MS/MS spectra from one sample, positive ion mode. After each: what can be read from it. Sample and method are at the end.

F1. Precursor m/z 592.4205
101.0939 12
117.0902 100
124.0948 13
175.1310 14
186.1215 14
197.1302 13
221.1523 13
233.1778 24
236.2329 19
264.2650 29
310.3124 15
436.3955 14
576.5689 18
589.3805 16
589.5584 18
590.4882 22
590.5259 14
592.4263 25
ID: No confident match or formula. It comes off at 9.2 min.

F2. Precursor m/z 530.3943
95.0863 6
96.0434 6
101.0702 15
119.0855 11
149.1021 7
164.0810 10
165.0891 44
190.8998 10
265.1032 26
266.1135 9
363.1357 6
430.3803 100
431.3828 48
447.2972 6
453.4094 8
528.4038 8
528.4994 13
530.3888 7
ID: By mass alone: 119.0855 C9H11+, 101.0702 C4H9N2O+, 95.0863 C7H11+. It comes off at 9.2 min.

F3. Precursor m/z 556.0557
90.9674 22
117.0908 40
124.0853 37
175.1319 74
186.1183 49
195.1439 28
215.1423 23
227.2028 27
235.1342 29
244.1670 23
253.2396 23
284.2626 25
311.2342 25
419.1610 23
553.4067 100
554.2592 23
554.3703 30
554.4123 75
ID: No annotation. It comes off at 8.7 min.

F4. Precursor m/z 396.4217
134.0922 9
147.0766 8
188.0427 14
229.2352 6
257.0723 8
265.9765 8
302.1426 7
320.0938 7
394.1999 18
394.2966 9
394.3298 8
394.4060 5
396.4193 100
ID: Ion formula probably C26H54NO+. A better scan would help confirm this. It comes off at 9.4 min.

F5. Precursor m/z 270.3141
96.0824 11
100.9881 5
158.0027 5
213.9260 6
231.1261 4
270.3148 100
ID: Ion formula probably C18H40N+. A better scan would help confirm this. It comes off at 9.1 min.

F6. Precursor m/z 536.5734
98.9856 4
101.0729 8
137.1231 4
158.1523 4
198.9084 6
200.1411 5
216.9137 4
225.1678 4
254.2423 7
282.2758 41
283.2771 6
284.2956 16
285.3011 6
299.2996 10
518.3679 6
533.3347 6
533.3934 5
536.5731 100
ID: Ion formula probably C36H74NO+. A better scan would help confirm this. It comes off at 9.3 min.

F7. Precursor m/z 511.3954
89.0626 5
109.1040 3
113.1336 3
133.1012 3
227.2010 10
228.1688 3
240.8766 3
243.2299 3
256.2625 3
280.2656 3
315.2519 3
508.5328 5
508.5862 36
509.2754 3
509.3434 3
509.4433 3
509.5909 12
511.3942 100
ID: Ion formula probably C28H56NaO6+. A better scan would help confirm this. It comes off at 8.7 min.

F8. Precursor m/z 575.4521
89.0481 5
185.8687 6
199.1683 78 C12H23O2+
200.1678 8
202.1483 7
227.1992 100 C14H27O2+
228.2012 16
255.2358 12
256.2388 8
271.6967 6
311.2888 29
312.2960 9
340.3376 5
408.6516 7
443.3553 5
573.3538 9
573.4068 8
573.4773 5
ID: Ion formula probably C32H63O8+. A better scan would help confirm this. (p = 0.79). It comes off at 8.7 min.

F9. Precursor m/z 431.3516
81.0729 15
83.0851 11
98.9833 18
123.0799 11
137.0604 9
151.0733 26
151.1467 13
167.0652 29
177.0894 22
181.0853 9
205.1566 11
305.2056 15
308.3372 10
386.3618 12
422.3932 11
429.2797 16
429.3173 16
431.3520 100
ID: Ion formula probably C28H47O3+. It comes off at 8.7 min.

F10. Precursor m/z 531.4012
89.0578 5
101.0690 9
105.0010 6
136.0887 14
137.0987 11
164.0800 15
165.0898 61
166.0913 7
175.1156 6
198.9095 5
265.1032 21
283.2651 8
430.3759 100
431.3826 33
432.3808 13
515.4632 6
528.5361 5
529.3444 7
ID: Ion formula probably C33H55O5+. A better scan would help confirm this. It comes off at 9.2 min.

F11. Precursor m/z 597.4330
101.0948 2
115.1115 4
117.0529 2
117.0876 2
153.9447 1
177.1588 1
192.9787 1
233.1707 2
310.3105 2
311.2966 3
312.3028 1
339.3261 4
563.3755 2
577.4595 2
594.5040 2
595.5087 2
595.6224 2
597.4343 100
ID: Ion formula probably C32H62NaO8+. This ion alone may not settle the call. It comes off at 8.7 min.

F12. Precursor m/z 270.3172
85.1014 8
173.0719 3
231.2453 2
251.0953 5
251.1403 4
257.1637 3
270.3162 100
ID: Ion formula probably C18H40N+. A better scan would help confirm this. It comes off at 9.1 min.

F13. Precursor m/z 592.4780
115.1110 11 C7H15O+
117.0535 10 C5H9O3+
117.0906 15 C6H13O2+
171.1385 34 C10H19O2+
199.1658 67
200.1703 8
212.0828 8
227.2013 100 C14H27O2+
255.2322 33 C16H31O2+
310.3065 30
311.2927 13 C20H39O2+
312.3306 8
366.0314 9
548.3460 8
575.4413 13
590.3708 8
590.4925 27
592.4763 50 precursor
ID: Ion formula probably C32H66NO8+. This ion alone may not settle the call. (p = 0.73). It comes off at 8.7 min.

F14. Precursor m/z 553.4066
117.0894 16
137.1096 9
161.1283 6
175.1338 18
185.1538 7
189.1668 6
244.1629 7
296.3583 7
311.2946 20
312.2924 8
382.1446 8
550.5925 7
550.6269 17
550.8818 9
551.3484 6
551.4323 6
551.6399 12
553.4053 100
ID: Ion formula probably C30H58NaO7+. A better scan would help confirm this. It comes off at 8.7 min.

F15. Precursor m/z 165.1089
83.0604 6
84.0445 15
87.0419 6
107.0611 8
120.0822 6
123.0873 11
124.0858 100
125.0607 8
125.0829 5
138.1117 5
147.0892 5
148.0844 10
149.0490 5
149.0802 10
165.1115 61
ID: Unknown. It comes off at 9.5 min.

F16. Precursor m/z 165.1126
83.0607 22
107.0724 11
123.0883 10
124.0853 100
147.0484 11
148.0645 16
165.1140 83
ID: Ion formula probably C8H13N4+. A better scan would help confirm this. Much of the strong signal is not assigned to this ion. It comes off at 9.4 min.

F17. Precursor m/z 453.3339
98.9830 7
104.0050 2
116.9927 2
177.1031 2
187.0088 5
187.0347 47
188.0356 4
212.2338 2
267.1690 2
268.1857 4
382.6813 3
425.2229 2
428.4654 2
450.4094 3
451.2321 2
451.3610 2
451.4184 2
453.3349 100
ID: Ion formula probably C30H45O3+. A better scan would help confirm this. It comes off at 9.0 min.

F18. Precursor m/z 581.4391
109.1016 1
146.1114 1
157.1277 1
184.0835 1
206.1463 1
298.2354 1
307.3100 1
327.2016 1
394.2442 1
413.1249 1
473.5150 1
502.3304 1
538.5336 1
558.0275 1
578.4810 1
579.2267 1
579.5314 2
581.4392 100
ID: Ion formula probably C32H62NaO7+. This ion alone may not settle the call. It comes off at 9.2 min.

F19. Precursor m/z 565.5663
108.0858 2
115.0735 1
117.0931 4
146.1116 2
175.1329 2
281.2921 10
282.2787 62 C18H36NO+
283.2813 13
299.3046 10 C18H39N2O+
300.3090 3
309.3255 14 C20H41N2+
310.3103 60 C20H40NO+
311.3126 12
312.3170 1
327.3334 10
328.3399 4
563.3793 2
565.5674 100 precursor
ID: [M+H]+ of C36H72N2O2; probably N-[2-(hexadecanoylamino)ethyl]octadecanamide, CCCCCCCCCCCCCCCCCC(=O)NCCNC(=O)CCCCCCCCCCCCCCC or a near isomer. A better scan would help confirm this. (p = 0.74). It comes off at 9.0 min.
Candidates for C36H72N2O2 [M+H]+, with the chance of each: N-[2-(hexadecanoylamino)ethyl]octadecanamide, CCCCCCCCCCCCCCCCCC(=O)NCCNC(=O)CCCCCCCCCCCCCCC: 0.74 | something else: 0.26

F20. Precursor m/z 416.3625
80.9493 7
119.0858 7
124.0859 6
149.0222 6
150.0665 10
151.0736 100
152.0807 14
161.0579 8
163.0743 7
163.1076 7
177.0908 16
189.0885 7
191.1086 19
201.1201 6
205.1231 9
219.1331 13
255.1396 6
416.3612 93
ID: By mass alone: 152.0807 C7H10N3O+, 124.0859 C6H10N3+, 119.0858 C9H11+. Ranked ion formulas (unconfirmed): C26H46N3O+, score 0.09. It comes off at 9.4 min.

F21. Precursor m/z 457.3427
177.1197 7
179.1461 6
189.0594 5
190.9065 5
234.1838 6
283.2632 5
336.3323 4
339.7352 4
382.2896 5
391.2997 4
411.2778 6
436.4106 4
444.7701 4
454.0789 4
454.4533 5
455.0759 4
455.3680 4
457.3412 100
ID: Ion formula probably C28H45N2O3+. A better scan would help confirm this. It comes off at 8.8 min.

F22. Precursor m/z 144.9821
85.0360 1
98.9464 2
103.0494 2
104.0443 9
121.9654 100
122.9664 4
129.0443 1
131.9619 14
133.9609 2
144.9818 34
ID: Reads as inorganic or metal-containing ion. (p = 0.80). It comes off at 9.2 min.

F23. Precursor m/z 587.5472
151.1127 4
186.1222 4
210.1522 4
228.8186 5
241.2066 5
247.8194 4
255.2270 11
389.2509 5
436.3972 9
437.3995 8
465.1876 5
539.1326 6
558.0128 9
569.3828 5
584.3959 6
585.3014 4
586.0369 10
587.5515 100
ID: Ion formula probably C36H72N2NaO2+. This ion alone may not settle the call. It comes off at 9.0 min.

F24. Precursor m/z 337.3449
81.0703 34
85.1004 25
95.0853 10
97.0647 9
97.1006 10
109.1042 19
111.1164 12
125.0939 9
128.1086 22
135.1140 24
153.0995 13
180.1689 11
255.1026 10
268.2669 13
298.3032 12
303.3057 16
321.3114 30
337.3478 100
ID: Ion formula probably C23H45O+. A better scan would help confirm this. It comes off at 8.6 min.

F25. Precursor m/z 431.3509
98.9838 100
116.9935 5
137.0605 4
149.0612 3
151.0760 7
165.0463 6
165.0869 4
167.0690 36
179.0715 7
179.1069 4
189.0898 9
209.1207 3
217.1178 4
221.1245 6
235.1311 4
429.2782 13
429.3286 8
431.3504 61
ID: Ion formula probably C28H47O3+. A better scan would help confirm this. Much of the strong signal is not assigned to this ion. It comes off at 9.0 min.

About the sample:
Source: Homo sapiens
Mass spectrometer: maXis impact HD
Preparation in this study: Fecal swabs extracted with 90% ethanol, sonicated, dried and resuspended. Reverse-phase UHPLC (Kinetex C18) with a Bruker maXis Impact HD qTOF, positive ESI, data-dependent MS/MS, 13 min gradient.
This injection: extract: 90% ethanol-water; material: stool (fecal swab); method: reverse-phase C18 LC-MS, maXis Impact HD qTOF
Study: American Gut Phase 1 - Metabolomics
Keywords: human, stool, fecal, metabolome
